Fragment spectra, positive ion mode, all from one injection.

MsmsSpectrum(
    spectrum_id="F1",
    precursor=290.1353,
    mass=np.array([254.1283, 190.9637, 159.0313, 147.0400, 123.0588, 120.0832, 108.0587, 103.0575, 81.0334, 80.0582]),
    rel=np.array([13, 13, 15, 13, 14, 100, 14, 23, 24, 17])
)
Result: Ranked ion formulas (unconfirmed): C11H20N3O6+ (score 0.09, explains 71%). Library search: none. It comes off at 0.9 min.

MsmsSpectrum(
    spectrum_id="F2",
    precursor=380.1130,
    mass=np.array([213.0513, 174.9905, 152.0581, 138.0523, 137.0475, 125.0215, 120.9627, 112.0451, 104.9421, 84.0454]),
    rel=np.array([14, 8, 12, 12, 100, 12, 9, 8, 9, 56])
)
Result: Ranked ion formulas (unconfirmed): C13H22N3O8S+ (score 0.14, explains 83%). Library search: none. It comes off at 0.8 min.

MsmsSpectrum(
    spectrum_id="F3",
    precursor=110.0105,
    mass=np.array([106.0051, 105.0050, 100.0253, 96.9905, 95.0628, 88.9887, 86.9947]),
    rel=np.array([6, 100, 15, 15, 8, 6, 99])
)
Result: Likely magnesium adduct ion: MgC3H4NO2+. It comes off at 0.2 min.

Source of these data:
Sample origin: Mus musculus
MS platform: maXis
Health: uninfected control
Material: heart tissue
Project: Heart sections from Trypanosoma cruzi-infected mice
